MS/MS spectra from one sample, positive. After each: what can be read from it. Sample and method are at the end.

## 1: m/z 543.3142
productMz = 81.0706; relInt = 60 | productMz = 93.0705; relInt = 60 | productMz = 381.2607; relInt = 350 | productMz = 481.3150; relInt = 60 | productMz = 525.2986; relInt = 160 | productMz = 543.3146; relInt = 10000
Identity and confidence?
Likely formula C26H48O10 ([M+Na]+, ion C26H48NaO10+). Energy setting: 27.5.
Assigned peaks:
  81.0706: C6H9+
  93.0705: C7H9+
  381.2607: C20H38NaO5+
  481.3150: C25H46NaO7+
  543.3146: C26H48NaO10+ precursor

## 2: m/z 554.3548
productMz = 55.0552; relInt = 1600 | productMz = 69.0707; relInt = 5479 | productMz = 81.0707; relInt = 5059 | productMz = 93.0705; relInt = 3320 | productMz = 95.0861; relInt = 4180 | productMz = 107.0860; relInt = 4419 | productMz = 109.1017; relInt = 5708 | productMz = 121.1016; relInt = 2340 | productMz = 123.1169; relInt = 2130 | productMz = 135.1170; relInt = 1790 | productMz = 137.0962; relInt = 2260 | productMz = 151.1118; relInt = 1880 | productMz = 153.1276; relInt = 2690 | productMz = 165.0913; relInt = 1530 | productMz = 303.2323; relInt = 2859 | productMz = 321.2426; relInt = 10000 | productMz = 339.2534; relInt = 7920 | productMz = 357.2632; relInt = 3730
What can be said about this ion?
Ion formula probably C26H52NO11+. Energy setting: 27.5.
Assigned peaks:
  55.0552: C4H7+
  69.0707: C5H9+
  81.0707: C6H9+
  93.0705: C7H9+
  95.0861: C7H11+
  107.0860: C8H11+
  109.1017: C8H13+
  121.1016: C9H13+
  123.1169: C9H15+
  135.1170: C10H15+
  137.0962: C9H13O+
  151.1118: C10H15O+
  153.1276: C10H17O+
  165.0913: C10H13O2+
  303.2323: C20H31O2+
  357.2632: C20H37O5+

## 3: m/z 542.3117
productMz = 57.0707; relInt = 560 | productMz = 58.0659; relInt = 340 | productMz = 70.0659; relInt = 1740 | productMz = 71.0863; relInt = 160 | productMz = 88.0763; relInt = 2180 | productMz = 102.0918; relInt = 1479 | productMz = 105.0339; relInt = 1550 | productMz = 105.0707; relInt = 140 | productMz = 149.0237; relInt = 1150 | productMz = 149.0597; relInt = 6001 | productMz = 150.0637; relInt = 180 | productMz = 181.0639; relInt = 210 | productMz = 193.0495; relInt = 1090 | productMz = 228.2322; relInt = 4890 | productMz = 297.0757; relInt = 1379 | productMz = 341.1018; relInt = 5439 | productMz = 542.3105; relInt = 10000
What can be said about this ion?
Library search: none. Formula candidates: C31H44NO7+ (75% of fragment height). Under C31H44NO7+: fragment formulas: 341.1018 C19H17O6+, 297.0757 C17H13O5+, 228.2322 C14H30NO+, 193.0495 C10H9O4+, 149.0597 C9H9O2+, 149.0237 C8H5O3+, 105.0339 C7H5O+, 102.0918 C5H12NO+, 88.0763 C4H10NO+, 70.0659 C4H8N+, 58.0659 C3H8N+, 57.0707 C4H9+. Energy setting: 27.5.

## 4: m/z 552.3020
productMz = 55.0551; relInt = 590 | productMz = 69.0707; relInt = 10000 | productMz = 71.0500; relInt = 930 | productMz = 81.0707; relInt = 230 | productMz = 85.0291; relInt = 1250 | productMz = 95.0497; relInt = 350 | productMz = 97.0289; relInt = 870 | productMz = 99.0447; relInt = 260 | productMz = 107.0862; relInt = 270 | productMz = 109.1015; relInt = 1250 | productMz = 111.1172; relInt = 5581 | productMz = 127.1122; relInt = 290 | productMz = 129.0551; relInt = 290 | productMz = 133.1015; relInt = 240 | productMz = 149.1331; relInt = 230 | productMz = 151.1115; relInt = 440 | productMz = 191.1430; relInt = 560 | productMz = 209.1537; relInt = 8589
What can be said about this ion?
Ion formula probably C25H46NO12+. Energy setting: 27.5.
Assigned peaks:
  55.0551: C4H7+
  69.0707: C5H9+
  71.0500: C4H7O+
  85.0291: C4H5O2+
  97.0289: C5H5O2+
  109.1015: C8H13+
  111.1172: C8H15+
  151.1115: C10H15O+
  191.1430: C13H19O+
  209.1537: C13H21O2+
Ranked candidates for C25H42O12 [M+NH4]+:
  7,8-Dihydrovomifoliol 9-[rhamnosyl-(1->6)-glucoside], CC1=CC(=O)CC(C)(C)C1(O)CCC(C)OC1OC(COC2OC(C)C(O)C(O)C2O)C(O)C(O)C1O (0.09)
  CC(C=CC1(O)C(C)CC(=O)CC1(C)C)OC1OC(COC2OC(C)C(O)C(O)C2O)C(O)C(O)C1O (0.07)
  CC(CCC1C(CO)=CC(=O)CC1(C)C)OC1OC(COC2OC(C)C(O)C(O)C2O)C(O)C(O)C1O (0.05)
  CC1=CC(=O)C(O)C(C)(C)C1CCC(C)OC1OC(COC2OC(C)C(O)C(O)C2O)C(O)C(O)C1O (0.05)
  other (0.74)

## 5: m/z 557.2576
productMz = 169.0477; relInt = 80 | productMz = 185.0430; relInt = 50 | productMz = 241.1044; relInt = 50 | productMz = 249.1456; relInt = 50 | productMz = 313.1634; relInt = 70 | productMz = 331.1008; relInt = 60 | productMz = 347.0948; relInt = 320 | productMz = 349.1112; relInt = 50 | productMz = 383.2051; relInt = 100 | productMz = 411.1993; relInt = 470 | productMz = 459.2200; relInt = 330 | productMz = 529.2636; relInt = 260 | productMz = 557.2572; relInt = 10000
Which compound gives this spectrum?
Ion formula probably C25H42NaO12+. Energy setting: 27.5.
Assigned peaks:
  169.0477: C6H10NaO4+
  185.0430: C6H10NaO5+
  241.1044: C10H18NaO5+
  249.1456: C13H22NaO3+
  313.1634: C14H26NaO6+
  331.1008: C12H20NaO9+
  347.0948: C12H20NaO10+
  349.1112: C12H22NaO10+
  411.1993: C19H32NaO8+
  459.2200: C20H36NaO10+
  529.2636: C24H42NaO11+
  557.2572: C25H42NaO12+ precursor

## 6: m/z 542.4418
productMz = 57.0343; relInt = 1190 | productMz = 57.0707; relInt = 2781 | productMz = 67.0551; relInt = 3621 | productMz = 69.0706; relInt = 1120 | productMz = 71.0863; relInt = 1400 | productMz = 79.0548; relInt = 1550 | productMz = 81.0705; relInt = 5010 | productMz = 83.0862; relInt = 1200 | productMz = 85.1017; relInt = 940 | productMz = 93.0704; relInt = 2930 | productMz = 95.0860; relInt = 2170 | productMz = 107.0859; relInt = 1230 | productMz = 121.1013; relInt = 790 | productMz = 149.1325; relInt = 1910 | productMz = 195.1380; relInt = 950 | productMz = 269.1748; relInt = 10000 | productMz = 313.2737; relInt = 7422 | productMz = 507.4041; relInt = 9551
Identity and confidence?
Ion formula probably C31H60NO6+. Energy setting: 27.5.
Assigned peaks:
  57.0343: C3H5O+
  57.0707: C4H9+
  67.0551: C5H7+
  69.0706: C5H9+
  71.0863: C5H11+
  79.0548: C6H7+
  81.0705: C6H9+
  83.0862: C6H11+
  85.1017: C6H13+
  93.0704: C7H9+
  95.0860: C7H11+
  107.0859: C8H11+
  121.1013: C9H13+
  149.1325: C11H17+
  195.1380: C12H19O2+
  269.1748: C15H25O4+
  313.2737: C19H37O3+
  507.4041: C31H55O5+

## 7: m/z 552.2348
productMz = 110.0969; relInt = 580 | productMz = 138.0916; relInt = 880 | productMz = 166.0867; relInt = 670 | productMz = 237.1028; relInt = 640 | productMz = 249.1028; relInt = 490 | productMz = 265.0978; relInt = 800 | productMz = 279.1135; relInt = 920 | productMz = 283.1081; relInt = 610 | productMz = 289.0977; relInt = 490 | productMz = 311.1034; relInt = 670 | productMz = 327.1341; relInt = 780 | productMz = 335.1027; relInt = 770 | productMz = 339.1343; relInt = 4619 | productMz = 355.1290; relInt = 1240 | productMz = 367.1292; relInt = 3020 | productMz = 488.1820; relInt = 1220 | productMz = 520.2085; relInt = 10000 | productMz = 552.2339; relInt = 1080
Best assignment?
Likely formula C29H33N3O8 ([M+H]+, ion C29H34N3O8+). Likely class: Tetrapyrroles and derivatives. Energy setting: 27.5.
Assigned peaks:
  110.0969: C7H12N+
  138.0916: C8H12NO+
  166.0867: C9H12NO2+
  237.1028: C15H13N2O+
  249.1028: C16H13N2O+
  265.0978: C16H13N2O2+
  279.1135: C17H15N2O2+
  283.1081: C16H15N2O3+
  289.0977: C18H13N2O2+
  311.1034: C17H15N2O4+
  327.1341: C18H19N2O4+
  335.1027: C19H15N2O4+
  339.1343: C19H19N2O4+
  355.1290: C19H19N2O5+
  367.1292: C20H19N2O5+
  488.1820: C27H26N3O6+
  520.2085: C28H30N3O7+
  552.2339: C29H34N3O8+ precursor

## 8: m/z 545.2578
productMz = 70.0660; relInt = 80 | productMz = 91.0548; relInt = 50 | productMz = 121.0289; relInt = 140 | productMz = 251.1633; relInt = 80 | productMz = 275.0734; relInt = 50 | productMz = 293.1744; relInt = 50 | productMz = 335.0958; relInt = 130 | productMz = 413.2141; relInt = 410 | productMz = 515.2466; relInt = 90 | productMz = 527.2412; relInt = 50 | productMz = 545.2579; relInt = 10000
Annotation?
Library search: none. Formula: undetermined. Precursor loses CH2O to 515.2466. Fragments with one fitting formula: 91.0548 C7H7+. Energy setting: 27.5.

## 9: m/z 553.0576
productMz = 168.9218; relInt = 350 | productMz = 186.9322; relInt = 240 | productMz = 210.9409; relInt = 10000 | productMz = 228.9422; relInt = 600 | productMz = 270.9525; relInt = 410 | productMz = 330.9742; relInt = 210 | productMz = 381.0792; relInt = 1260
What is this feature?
Reads as inorganic or metal-containing ion. Energy setting: 27.5.

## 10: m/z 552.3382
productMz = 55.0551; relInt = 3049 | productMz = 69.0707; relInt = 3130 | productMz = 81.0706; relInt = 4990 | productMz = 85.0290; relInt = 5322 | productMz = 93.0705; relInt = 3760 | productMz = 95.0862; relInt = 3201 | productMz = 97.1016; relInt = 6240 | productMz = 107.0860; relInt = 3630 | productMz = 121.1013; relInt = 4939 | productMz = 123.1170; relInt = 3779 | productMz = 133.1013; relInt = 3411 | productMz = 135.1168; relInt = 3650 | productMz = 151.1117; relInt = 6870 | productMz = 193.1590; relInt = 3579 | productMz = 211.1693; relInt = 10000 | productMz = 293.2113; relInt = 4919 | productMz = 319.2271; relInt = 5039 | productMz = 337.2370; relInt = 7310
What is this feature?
Likely formula C26H46O11 ([M+NH4]+, ion C26H50NO11+). Energy setting: 27.5.
Assigned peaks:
  55.0551: C4H7+
  69.0707: C5H9+
  81.0706: C6H9+
  85.0290: C4H5O2+
  93.0705: C7H9+
  95.0862: C7H11+
  97.1016: C7H13+
  107.0860: C8H11+
  121.1013: C9H13+
  123.1170: C9H15+
  133.1013: C10H13+
  135.1168: C10H15+
  151.1117: C10H15O+
  193.1590: C13H21O+
  211.1693: C13H23O2+
  293.2113: C18H29O3+

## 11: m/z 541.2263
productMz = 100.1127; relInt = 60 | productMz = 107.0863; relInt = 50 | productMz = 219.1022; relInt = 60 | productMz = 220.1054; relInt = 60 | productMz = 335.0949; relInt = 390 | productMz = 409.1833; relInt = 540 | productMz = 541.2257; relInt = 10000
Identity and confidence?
Ion formula probably C24H38NaO12+. Energy setting: 27.5.
Assigned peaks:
  107.0863: C8H11+
  219.1022: C13H15O3+
  335.0949: C11H20NaO10+
  409.1833: C19H30NaO8+
  541.2257: C24H38NaO12+ precursor
Ranked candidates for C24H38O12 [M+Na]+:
  CC(=O)C=CC12OC1(C)CC(OC1OC(COC3OCC(O)(CO)C3O)C(O)C(O)C1O)CC2(C)C (0.12)
  CC(=O)C=C=C1C(C)(C)CC(O)CC1(C)OC1OC(COC2OCC(O)(CO)C2O)C(O)C(O)C1O (0.04)
  other (0.84)

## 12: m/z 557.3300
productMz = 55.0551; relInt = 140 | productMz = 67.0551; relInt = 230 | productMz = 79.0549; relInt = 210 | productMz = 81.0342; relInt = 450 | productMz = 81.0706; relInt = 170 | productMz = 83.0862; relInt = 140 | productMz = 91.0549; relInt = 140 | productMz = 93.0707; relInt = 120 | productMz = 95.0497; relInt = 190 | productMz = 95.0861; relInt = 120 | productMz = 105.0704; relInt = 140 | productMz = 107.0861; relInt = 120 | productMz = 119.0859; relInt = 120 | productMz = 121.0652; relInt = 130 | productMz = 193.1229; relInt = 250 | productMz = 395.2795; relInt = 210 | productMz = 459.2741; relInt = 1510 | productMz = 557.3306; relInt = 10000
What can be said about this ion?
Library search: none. Formula: undetermined. Fragments with one fitting formula: 121.0652 C8H9O+, 119.0859 C9H11+, 107.0861 C8H11+, 105.0704 C8H9+, 95.0861 C7H11+, 95.0497 C6H7O+. Energy setting: 27.5.

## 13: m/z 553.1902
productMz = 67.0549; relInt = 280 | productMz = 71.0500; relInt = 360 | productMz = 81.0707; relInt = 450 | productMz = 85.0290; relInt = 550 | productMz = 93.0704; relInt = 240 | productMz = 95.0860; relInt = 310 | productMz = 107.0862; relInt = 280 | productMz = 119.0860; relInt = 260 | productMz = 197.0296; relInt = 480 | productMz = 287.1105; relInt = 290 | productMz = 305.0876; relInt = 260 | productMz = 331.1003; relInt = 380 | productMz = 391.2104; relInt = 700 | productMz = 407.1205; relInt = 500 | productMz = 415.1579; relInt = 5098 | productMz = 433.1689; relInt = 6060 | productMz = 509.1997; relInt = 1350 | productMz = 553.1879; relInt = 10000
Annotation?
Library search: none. Formula: undetermined. Precursor loses CO2 to 509.1997. Fragments with one fitting formula: 95.0860 C7H11+, 85.0290 C4H5O2+. Energy setting: 27.5.

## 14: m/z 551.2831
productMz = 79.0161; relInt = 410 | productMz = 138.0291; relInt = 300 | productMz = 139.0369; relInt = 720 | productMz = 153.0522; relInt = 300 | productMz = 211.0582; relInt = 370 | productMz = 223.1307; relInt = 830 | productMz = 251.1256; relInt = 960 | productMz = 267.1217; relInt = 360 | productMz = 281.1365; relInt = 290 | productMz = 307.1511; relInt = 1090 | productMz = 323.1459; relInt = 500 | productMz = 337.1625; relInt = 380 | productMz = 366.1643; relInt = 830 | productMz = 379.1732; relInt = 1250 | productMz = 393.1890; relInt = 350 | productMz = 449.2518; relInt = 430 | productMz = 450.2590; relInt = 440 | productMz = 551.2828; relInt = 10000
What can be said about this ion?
Likely formula C27H44O10 ([M+Na]+, ion C27H44NaO10+). Energy setting: 27.5.
Assigned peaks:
  79.0161: C3H4NaO+
  139.0369: C5H8NaO3+
  153.0522: C6H10NaO3+
  211.0582: C8H12NaO5+
  223.1307: C11H20NaO3+
  251.1256: C12H20NaO4+
  281.1365: C13H22NaO5+
  307.1511: C15H24NaO5+
  323.1459: C15H24NaO6+
  337.1625: C16H26NaO6+
  366.1643: C17H27NaO7+•
  379.1732: C18H28NaO7+
  393.1890: C19H30NaO7+
  449.2518: C23H38NaO7+
  450.2590: C23H39NaO7+•
  551.2828: C27H44NaO10+ precursor

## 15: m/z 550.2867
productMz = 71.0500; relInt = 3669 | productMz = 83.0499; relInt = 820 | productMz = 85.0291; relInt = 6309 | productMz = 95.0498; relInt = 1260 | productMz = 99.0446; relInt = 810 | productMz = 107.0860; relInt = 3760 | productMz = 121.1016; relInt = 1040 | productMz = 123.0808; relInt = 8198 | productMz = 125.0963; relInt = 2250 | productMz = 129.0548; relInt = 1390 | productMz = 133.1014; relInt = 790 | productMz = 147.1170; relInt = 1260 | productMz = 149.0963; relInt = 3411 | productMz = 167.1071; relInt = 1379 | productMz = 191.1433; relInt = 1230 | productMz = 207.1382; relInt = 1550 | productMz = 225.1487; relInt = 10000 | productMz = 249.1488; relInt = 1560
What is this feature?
Ion formula probably C25H44NO12+. Energy setting: 27.5.
Assigned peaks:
  71.0500: C4H7O+
  83.0499: C5H7O+
  85.0291: C4H5O2+
  95.0498: C6H7O+
  99.0446: C5H7O2+
  107.0860: C8H11+
  121.1016: C9H13+
  123.0808: C8H11O+
  125.0963: C8H13O+
  129.0548: C6H9O3+
  133.1014: C10H13+
  147.1170: C11H15+
  149.0963: C10H13O+
  167.1071: C10H15O2+
  191.1433: C13H19O+
  207.1382: C13H19O2+
  225.1487: C13H21O3+
  249.1488: C15H21O3+

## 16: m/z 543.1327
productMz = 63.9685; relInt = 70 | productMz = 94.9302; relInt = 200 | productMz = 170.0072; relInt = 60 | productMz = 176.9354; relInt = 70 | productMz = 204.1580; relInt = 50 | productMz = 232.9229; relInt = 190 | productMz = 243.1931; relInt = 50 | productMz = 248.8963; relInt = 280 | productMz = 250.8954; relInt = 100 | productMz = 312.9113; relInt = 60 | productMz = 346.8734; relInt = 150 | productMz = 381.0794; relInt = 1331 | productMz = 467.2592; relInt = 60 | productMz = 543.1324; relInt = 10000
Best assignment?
Ion formula probably C21H28NaO15+. Energy setting: 27.5.
Assigned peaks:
  381.0794: C15H18NaO10+
  543.1324: C21H28NaO15+ precursor

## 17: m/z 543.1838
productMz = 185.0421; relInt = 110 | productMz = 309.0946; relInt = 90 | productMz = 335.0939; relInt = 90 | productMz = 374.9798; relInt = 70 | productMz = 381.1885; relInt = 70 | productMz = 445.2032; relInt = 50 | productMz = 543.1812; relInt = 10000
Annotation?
Ion formula probably C26H32NaO11+. Energy setting: 27.5.
Assigned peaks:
  185.0421: C6H10NaO5+
  309.0946: C13H18NaO7+
  335.0939: C11H20NaO10+
  543.1812: C26H32NaO11+ precursor
Ranked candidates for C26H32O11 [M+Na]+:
  CC12CC(c3ccoc3)OC(=O)C1CCC1(C)C2C2C=CC1(OC1OC(CO)C(O)C(O)C1O)C(=O)O2 (0.15)
  Symplocosin, COc1cc(C2OCC3C(c4ccc(OC5OC(CO)C(O)C(O)C5O)c(OC)c4)OCC23)ccc1O (0.04)
  other (0.81)

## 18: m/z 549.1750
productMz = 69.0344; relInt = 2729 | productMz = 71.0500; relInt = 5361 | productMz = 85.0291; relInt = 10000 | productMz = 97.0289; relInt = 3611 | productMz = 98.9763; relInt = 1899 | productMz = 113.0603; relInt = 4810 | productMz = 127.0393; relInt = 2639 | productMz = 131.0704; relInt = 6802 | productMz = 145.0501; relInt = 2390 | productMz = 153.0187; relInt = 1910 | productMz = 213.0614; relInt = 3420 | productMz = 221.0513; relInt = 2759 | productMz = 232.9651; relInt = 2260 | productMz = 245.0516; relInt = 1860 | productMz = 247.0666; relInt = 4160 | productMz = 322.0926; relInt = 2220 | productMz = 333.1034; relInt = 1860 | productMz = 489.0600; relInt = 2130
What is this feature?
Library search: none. Formula: undetermined. Fragments with one fitting formula: 131.0704 C6H11O3+, 127.0393 C6H7O3+, 113.0603 C6H9O2+, 97.0289 C5H5O2+. Energy setting: 27.5.

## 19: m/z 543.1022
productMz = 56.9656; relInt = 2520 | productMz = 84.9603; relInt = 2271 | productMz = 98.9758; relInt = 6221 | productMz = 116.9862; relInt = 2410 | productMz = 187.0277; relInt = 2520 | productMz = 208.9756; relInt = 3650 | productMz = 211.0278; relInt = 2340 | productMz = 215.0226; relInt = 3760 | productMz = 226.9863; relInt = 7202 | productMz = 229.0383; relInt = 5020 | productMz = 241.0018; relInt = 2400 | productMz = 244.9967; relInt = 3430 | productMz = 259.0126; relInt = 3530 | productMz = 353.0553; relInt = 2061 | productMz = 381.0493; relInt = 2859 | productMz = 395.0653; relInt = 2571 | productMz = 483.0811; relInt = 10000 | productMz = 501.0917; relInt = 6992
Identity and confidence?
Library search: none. Formula: undetermined. Precursor loses C2H2O to 501.0917, C2H4O2 to 483.0811, C6H10O5 to 381.0493. Energy setting: 27.5.

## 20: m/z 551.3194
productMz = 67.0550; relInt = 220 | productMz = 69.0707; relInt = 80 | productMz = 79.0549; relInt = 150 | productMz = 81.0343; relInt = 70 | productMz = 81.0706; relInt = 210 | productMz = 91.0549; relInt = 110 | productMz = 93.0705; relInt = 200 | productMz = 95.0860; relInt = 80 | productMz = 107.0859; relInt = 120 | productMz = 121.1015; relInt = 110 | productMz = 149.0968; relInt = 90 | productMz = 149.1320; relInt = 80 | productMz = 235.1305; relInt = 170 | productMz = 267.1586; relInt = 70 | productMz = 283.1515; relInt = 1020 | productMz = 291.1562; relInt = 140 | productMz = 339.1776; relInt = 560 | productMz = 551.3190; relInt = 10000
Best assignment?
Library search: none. Formula: undetermined. Fragments with one fitting formula: 149.1320 C11H17+, 121.1015 C9H13+, 107.0859 C8H11+, 95.0860 C7H11+, 93.0705 C7H9+. Energy setting: 27.5.

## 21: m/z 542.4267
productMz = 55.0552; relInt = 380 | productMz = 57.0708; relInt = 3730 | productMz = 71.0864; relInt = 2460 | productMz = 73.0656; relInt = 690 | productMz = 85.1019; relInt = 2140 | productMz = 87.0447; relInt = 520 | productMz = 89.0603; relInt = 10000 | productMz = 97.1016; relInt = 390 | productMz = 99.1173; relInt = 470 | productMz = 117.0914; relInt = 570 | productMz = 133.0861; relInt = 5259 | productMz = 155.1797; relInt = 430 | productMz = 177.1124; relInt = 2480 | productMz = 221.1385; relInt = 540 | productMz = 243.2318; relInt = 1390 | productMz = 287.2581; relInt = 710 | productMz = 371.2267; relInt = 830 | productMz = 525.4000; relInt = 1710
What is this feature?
Tentatively CCCCCCCCCCCOCCOCCOCCOCCOCCOCCOCCOCCO or a related isomer (C27H56O9, [M+NH4]+). Likely class: Organooxygen compounds. Energy setting: 27.5.
Assigned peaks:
  57.0708: C4H9+
  71.0864: C5H11+
  73.0656: C4H9O+
  85.1019: C6H13+
  87.0447: C4H7O2+
  89.0603: C4H9O2+
  99.1173: C7H15+
  117.0914: C6H13O2+
  133.0861: C6H13O3+
  155.1797: C11H23+
  177.1124: C8H17O4+
  221.1385: C10H21O5+
  243.2318: C15H31O2+
  287.2581: C17H35O3+
  371.2267: C16H35O9+
  525.4000: C27H57O9+
Ranked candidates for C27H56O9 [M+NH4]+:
  CCCCCCCCCCCOCCOCCOCCOCCOCCOCCOCCOCCO (0.42)
  other (0.58)

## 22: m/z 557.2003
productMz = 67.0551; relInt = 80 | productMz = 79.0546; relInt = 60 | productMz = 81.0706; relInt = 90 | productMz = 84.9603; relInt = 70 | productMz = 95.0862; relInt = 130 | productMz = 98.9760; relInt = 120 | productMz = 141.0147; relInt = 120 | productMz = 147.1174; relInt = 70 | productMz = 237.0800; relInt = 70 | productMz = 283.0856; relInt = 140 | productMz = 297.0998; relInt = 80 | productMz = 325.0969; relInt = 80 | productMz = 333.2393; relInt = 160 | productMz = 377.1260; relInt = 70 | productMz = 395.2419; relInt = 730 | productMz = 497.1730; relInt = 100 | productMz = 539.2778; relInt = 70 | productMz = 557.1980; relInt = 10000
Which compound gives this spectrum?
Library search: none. Formula: undetermined. Fragments with one fitting formula: 147.1174 C11H15+, 79.0546 C6H7+. Energy setting: 27.5.

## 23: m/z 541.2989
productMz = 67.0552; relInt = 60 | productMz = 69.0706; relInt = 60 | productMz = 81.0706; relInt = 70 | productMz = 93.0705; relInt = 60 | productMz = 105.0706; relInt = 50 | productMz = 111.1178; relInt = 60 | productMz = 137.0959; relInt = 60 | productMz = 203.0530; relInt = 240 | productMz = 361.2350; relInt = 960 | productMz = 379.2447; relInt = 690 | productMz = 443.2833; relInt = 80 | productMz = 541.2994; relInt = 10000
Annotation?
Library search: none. Formula: undetermined. Precursor loses C6H10O5 to 379.2447, C6H12O6 to 361.2350. Fragments with one fitting formula: 137.0959 C9H13O+. Energy setting: 27.5.

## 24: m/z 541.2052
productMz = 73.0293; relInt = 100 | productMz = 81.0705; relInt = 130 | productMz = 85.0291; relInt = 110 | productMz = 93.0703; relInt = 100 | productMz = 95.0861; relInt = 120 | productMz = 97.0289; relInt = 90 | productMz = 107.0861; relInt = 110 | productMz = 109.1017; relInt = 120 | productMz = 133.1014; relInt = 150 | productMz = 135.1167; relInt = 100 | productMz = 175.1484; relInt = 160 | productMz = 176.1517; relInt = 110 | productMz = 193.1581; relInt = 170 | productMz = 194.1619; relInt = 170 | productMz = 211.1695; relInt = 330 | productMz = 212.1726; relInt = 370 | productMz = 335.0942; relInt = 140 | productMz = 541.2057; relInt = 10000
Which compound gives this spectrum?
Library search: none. Formula: undetermined. Fragments with one fitting formula: 135.1167 C10H15+, 133.1014 C10H13+, 109.1017 C8H13+, 107.0861 C8H11+, 97.0289 C5H5O2+, 95.0861 C7H11+, 93.0703 C7H9+. Energy setting: 27.5.

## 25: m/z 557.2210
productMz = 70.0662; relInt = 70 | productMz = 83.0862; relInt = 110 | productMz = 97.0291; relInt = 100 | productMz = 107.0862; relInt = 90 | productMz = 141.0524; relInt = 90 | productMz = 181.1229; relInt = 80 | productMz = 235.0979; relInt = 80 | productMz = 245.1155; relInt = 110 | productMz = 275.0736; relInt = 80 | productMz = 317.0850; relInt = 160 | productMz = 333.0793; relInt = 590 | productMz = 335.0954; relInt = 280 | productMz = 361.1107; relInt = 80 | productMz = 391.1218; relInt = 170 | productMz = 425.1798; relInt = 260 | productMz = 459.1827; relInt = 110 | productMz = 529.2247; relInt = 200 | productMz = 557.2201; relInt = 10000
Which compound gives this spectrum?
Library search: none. Formula: undetermined. Precursor loses CO to 529.2247, C5H8O4 to 425.1798. Energy setting: 27.5.

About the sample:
Species named by the depositors: Bergenia purpurascens
Acquired on: Q Exactive
Title: Reference metabolome of Bergenia purpurascens, several tissues, redundant spectra removed
